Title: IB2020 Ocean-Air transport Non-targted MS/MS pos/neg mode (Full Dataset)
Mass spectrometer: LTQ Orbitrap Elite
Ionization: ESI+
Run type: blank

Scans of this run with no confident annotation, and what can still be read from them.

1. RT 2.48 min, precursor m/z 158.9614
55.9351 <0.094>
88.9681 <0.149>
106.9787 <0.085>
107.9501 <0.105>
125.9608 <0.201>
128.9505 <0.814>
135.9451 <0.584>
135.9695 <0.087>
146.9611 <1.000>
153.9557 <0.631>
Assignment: Reads as inorganic or metal-containing ion.

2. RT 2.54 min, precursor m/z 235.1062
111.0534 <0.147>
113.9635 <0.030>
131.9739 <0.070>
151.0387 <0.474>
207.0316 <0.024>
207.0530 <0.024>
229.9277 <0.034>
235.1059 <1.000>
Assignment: Ion formula probably C12H15N2O3+. A better scan would help confirm this.
Peak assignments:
- 151.0387: C8H7O3+ (C4H8N2 lost)
- 235.1059: C12H15N2O3+ (precursor)

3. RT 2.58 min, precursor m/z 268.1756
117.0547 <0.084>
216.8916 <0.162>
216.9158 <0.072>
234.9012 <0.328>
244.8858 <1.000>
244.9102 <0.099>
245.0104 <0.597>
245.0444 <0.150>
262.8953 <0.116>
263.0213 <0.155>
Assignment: Ion formula probably C11H26NO6+. A better scan would help confirm this. Much of the strong signal is not assigned to this ion.

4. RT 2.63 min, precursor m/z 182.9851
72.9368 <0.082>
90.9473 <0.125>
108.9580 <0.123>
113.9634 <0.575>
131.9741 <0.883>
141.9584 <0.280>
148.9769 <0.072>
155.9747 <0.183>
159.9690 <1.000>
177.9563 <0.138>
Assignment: Reads as inorganic or metal-containing ion.

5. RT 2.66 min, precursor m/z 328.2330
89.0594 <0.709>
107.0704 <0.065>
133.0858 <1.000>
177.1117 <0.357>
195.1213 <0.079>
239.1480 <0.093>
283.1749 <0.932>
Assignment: Tentatively CCOCCOCCOCCOCCOCCOCCO (C14H30O7, [M+NH4]+).
Possible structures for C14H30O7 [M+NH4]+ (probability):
- CCOCCOCCOCCOCCOCCOCCO (63%)
- not listed (37%)
Peak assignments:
- 89.0594: C4H9O2+
- 107.0704: C4H11O3+
- 133.0858: C6H13O3+
- 177.1117: C8H17O4+
- 195.1213: C8H19O5+
- 239.1480: C10H23O6+ (C4H11NO lost)
- 283.1749: C12H27O7+ (C2H7N lost)

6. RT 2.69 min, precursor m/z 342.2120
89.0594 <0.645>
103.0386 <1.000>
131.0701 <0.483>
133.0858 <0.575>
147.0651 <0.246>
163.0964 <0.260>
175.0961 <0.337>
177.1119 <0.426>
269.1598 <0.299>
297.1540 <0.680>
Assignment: [M+NH4]+ of C14H28O8; a weak lead is CCOC(=O)COCCOCCOCCOCCOCCO or something close to it.
Possible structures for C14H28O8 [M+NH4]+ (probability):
- CCOC(=O)COCCOCCOCCOCCOCCO (42%)
- not listed (58%)
Peak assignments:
- 89.0594: C4H9O2+
- 103.0386: C4H7O3+
- 131.0701: C6H11O3+
- 133.0858: C6H13O3+
- 147.0651: C6H11O4+
- 163.0964: C7H15O4+
- 175.0961: C8H15O4+
- 177.1119: C8H17O4+
- 269.1598: C11H25O7+ (C3H7NO lost)
- 297.1540: C12H25O8+ (C2H7N lost)

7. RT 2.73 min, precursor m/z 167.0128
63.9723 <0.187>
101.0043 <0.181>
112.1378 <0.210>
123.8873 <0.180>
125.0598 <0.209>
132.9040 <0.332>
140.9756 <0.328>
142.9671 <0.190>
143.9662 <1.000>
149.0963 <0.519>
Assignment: Reads as inorganic or metal-containing ion. A better scan would help confirm this.

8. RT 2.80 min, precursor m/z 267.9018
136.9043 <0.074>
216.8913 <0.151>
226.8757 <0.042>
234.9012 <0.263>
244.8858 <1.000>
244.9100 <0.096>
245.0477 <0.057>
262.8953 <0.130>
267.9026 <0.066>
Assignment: Reads as inorganic or metal-containing ion.
